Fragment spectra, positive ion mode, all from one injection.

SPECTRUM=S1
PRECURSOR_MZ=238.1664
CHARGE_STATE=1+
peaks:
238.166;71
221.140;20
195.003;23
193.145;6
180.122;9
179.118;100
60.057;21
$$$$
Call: Tentatively Argvalin, CC(C)c1ncc(CCCN=C(N)N)[nH]c1=O or a related isomer (C11H19N5O, [M+H]+). Elutes at 8.9 min.
Structure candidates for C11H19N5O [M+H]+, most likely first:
  Argvalin, CC(C)c1ncc(CCCN=C(N)N)[nH]c1=O (40%)
  none of these (60%)
Peaks:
  238.166 = C11H20N5O+ (precursor)
  193.145 = C10H17N4+
  179.118 = C10H15N2O+

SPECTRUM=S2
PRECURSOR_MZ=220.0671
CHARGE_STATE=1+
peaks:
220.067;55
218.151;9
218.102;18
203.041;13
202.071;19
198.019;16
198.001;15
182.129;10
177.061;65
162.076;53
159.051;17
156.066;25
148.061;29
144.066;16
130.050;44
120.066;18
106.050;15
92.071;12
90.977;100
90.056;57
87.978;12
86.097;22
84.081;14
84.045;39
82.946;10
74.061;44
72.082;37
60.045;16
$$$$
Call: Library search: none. No formula scored well. Neutral losses: NH3 to 203.041, HNCO to 177.061. Fragments with one fitting formula: 144.066 C6H10NO3+. Elutes at 9.0 min.

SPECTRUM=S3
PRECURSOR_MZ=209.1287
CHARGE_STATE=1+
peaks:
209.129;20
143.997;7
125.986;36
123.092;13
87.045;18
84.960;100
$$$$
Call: Best ion formula, uncertain: C11H17N2O2+. The call may need more than this one scan. Much of the strong signal is not assigned to this ion. Elutes at 9.0 min.

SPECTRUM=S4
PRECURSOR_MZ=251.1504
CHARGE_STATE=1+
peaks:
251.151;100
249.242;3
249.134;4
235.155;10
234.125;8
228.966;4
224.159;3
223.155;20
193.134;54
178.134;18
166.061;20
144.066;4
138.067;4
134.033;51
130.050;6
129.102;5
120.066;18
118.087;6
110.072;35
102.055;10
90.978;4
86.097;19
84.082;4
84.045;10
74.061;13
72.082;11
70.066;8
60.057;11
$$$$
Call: Ion C12H19N4O2+, likely [M+H]+ of C12H18N4O2; structure open. A better scan would help confirm this. Elutes at 9.0 min.
Peaks:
  251.151 = C12H19N4O2+ (precursor)
  234.125 = C12H16N3O2+
  223.155 = C11H19N4O+
  193.134 = C11H17N2O+
  178.134 = C10H16N3+
  166.061 = C7H8N3O2+
  138.067 = C6H8N3O+
  129.102 = C6H13N2O+
  118.087 = C5H12NO2+
  110.072 = C5H8N3+
  102.055 = C4H8NO2+
  86.097 = C5H12N+
  84.082 = C5H10N+
  84.045 = C4H6NO+
  74.061 = C3H8NO+
  72.082 = C4H10N+
  70.066 = C4H8N+

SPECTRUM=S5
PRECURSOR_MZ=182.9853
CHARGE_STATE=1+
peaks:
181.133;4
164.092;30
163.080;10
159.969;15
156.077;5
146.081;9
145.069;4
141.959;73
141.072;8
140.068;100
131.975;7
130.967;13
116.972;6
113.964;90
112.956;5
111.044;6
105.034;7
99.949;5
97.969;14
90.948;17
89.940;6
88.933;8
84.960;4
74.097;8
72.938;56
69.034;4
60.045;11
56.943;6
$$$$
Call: Reads as inorganic or metal-containing ion. Elutes at 9.1 min.

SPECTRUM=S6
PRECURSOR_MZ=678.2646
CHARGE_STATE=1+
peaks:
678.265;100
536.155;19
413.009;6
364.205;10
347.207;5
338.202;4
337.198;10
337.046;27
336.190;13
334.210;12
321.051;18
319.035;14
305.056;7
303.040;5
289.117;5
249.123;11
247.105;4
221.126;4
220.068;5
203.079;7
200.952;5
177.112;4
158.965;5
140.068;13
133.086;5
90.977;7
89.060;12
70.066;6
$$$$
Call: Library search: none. No formula scored well. Fragments with one fitting formula: 133.086 C6H13O3+, 89.060 C4H9O2+. Often a marker: 133.086 (polyethylene glycol unit), 89.060 (polyethylene glycol unit); isomers are possible. Elutes at 9.0 min.

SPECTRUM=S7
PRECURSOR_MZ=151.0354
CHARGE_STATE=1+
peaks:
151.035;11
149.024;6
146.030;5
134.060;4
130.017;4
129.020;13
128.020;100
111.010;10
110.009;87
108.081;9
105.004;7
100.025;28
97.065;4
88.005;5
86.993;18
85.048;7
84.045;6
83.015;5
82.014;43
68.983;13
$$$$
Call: Likely magnesium adduct ion: MgC5H7N2O2+. Elutes at 8.9 min.

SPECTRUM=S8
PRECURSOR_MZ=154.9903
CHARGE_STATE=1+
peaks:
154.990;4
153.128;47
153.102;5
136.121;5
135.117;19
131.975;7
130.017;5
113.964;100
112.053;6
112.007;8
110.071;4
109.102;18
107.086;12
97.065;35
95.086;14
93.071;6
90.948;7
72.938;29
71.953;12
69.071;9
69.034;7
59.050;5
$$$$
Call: Likely iron adduct ion: FeC4H7N2O+. Elutes at 9.0 min.

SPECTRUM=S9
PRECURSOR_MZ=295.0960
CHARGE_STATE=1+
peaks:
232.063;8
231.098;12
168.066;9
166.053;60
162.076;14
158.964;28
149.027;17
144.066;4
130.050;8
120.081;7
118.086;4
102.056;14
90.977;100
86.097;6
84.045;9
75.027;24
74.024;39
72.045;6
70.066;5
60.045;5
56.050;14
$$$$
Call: The ion is C10H19N2O6S+. Elutes at 9.0 min.
Peaks:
  231.098 = C9H15N2O5+
  168.066 = C8H10NO3+
  166.053 = C5H12NO3S+
  162.076 = C6H12NO4+
  149.027 = C5H9O3S+
  144.066 = C6H10NO3+
  130.050 = C5H8NO3+
  120.081 = C8H10N+
  118.086 = C5H12NO2+
  102.056 = C4H8NO2+
  86.097 = C5H12N+
  84.045 = C4H6NO+
  75.027 = C3H7S+
  74.024 = C2H4NO2+
  72.045 = C3H6NO+
  70.066 = C4H8N+
  60.045 = C2H6NO+
  56.050 = C3H6N+

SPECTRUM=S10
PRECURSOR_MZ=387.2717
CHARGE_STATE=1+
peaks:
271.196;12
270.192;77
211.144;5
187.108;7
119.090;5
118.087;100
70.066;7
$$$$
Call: Best ion formula, uncertain: C17H35N6O4+. Elutes at 9.0 min.
Peaks:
  270.192 = C12H24N5O2+
  187.108 = C8H15N2O3+
  118.087 = C5H12NO2+
  70.066 = C4H8N+

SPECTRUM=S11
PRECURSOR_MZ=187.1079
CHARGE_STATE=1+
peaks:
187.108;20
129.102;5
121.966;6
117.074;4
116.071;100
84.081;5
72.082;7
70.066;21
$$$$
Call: [M+H]+ of C8H14N2O3; probably Alanyl-proline, CC(N)C(=O)N1CCCC1C(=O)O or a near isomer. Elutes at 9.1 min.
Structure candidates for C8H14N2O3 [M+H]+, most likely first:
  Alanyl-proline, CC(N)C(=O)N1CCCC1C(=O)O (71%)
  none of these (29%)
Peaks:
  187.108 = C8H15N2O3+ (precursor)
  129.102 = C6H13N2O+
  116.071 = C5H10NO2+
  84.081 = C5H10N+
  72.082 = C4H10N+
  70.066 = C4H8N+

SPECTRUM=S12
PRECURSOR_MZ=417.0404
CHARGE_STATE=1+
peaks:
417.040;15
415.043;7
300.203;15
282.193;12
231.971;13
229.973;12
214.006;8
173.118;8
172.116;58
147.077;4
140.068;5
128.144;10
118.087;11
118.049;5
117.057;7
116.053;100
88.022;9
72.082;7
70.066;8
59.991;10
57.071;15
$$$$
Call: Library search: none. No formula scored well. Fragments with one fitting formula: 128.144 C8H18N+, 118.087 C5H12NO2+. Elutes at 9.1 min.

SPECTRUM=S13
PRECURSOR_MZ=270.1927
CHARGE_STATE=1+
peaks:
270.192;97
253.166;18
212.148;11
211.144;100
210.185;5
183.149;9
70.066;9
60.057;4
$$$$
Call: Tentatively cyclo(L-Leu-Arg), CC(C)CC1NC(=O)C(CCCNC(=N)N)NC1=O or a related isomer (C12H23N5O2, [M+H]+). Elutes at 9.1 min.
Structure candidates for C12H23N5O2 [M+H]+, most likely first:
  cyclo(L-Leu-Arg), CC(C)CC1NC(=O)C(CCCNC(=N)N)NC1=O (36%)
  CCC(C)C1NC(=O)C(CCCNC(=N)N)NC1=O (in silico) (8%)
  none of these (56%)
Peaks:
  270.192 = C12H24N5O2+ (precursor)
  253.166 = C12H21N4O2+
  211.144 = C11H19N2O2+
  183.149 = C10H19N2O+
  70.066 = C4H8N+

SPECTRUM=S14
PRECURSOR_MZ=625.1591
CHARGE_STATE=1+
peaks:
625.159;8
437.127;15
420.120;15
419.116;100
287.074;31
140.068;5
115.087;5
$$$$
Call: Ion C22H34NaO19+, likely [M+Na]+ of C22H34O19; structure open. Elutes at 8.9 min.

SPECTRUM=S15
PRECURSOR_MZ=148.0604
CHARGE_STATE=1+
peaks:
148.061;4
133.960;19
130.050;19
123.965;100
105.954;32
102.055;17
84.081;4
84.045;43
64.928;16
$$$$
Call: The ion is C5H10NO4+. Much of the strong signal is not assigned to this ion. Elutes at 9.1 min.

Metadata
Organism or sample type: Streptomyces nojiriensis
Instrument: Q Exactive HF
Sample: strain: JCM 3382; material: culture extract; genome: CP071139; genotype: wild type
Data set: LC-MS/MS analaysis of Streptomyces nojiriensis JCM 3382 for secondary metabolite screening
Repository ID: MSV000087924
